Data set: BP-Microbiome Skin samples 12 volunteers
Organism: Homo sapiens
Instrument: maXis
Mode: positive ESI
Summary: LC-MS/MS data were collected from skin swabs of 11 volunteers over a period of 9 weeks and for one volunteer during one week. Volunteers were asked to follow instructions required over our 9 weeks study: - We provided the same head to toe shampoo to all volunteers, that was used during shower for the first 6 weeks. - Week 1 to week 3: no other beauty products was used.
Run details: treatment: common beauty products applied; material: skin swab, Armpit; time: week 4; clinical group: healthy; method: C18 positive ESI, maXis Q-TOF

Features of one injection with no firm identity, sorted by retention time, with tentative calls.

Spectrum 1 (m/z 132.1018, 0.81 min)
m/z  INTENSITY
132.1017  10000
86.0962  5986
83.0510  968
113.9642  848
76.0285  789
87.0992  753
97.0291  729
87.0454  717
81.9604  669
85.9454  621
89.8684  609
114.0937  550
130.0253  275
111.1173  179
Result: Ion C6H14NO2+, likely [M+H]+ of C6H13NO2; structure open. A better scan would help confirm this. (p = 0.93).
Chance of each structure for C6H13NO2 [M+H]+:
- Leucine, CC(C)CC(N)C(=O)O (20%)
- Isoleucine, CCC(C)C(N)C(=O)O (4%)
- not listed (76%)

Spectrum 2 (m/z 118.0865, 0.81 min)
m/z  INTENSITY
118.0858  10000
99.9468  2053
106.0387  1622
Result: Composition C5H12NO2+; not identified further. A better scan would help confirm this.

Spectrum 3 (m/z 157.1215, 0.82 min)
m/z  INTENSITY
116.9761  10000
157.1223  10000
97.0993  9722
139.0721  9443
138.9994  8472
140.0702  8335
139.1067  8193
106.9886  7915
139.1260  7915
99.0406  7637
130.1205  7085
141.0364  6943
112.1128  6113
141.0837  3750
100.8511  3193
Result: Best ion formula, uncertain: C9H17O2+. A better scan would help confirm this. Much of the strong signal is not assigned to this ion.

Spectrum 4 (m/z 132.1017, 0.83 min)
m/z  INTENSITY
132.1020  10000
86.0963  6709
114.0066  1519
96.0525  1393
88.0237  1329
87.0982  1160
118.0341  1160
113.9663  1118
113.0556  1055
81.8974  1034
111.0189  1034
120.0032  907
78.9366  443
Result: Ion C6H14NO2+, likely [M+H]+ of C6H13NO2; structure open.

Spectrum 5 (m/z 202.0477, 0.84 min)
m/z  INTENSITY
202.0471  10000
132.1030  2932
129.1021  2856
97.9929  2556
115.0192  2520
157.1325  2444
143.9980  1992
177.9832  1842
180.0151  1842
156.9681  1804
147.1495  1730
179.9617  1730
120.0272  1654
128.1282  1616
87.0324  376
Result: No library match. Formula: undetermined.

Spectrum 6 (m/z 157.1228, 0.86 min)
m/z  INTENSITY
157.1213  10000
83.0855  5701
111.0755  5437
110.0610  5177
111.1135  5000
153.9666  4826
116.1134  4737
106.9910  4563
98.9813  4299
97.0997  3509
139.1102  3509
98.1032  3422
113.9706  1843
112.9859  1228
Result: Ion C9H17O2+, likely [M+H]+ of C9H16O2; structure open.

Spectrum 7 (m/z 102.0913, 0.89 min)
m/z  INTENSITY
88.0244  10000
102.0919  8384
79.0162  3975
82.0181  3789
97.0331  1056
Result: Best ion formula, uncertain: C5H12NO+. A better scan would help confirm this. Much of the strong signal is not assigned to this ion.

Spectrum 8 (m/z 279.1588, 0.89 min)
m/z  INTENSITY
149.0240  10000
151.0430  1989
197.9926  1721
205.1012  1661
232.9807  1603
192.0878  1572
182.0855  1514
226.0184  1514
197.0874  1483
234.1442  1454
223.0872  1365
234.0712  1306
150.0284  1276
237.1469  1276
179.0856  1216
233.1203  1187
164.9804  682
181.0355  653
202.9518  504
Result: Ion C16H23O4+, likely [M+H]+ of C16H22O4; structure open. Much of the strong signal is not assigned to this ion.

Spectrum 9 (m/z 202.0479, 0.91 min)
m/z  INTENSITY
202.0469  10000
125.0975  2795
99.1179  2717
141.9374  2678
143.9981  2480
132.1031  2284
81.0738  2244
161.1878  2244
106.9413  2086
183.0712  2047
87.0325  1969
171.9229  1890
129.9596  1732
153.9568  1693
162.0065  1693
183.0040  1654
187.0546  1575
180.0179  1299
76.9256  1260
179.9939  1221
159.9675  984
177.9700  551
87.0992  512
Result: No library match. Formula: undetermined.

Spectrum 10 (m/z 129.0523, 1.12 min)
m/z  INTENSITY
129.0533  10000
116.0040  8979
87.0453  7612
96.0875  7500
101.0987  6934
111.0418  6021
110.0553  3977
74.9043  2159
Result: Fragment formulas: 111.0418 C4H8NaO2+, 87.0453 C4H7O2+. Best ion formula, uncertain: C4H10NaO3+.

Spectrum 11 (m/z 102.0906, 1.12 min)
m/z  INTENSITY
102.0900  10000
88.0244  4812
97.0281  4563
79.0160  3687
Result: Best ion formula, uncertain: C5H12NO+. A better scan would help confirm this.

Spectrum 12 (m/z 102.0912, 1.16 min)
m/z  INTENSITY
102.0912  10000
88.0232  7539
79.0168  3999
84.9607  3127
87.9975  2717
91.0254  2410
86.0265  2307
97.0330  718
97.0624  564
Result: Best ion formula, uncertain: C5H12NO+. A better scan would help confirm this. Much of the strong signal is not assigned to this ion.

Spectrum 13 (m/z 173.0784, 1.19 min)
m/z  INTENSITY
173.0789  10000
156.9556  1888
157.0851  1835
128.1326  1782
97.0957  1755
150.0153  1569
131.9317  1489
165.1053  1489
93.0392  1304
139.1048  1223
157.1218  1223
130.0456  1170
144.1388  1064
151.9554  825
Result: Best ion formula, uncertain: C6H14NaO4+. Another ion of the same compound would help confirm this. Much of the strong signal is not assigned to this ion.

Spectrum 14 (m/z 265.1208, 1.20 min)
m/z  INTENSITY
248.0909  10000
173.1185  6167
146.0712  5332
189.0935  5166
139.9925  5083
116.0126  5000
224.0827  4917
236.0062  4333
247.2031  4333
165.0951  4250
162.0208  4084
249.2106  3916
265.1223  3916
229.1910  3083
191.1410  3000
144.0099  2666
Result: Best ion formula, uncertain: C10H21N2O4S+. A better scan would help confirm this. (p = 0.78)

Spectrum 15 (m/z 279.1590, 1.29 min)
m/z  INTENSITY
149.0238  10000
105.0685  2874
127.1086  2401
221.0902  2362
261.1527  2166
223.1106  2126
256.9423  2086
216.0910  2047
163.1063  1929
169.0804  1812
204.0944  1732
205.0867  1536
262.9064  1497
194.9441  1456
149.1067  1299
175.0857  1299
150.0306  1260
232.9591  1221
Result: Peaks explained: 205.0867 C12H13O3+, 149.0238 C8H5O3+, 105.0685 C8H9+. Tentatively Dibutyl phthalate, CCCCOC(=O)c1ccccc1C(=O)OCCCC or a related isomer (C16H22O4, [M+H]+).

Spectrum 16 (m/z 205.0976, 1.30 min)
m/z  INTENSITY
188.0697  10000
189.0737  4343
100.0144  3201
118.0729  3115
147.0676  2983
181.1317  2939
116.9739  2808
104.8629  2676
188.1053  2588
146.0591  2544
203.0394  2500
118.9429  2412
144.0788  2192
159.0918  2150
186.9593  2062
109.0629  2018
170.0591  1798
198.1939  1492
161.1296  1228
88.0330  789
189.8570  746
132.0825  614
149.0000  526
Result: Ion C11H13N2O2+, likely [M+H]+ of C11H12N2O2; structure open. Much of the strong signal is not assigned to this ion.
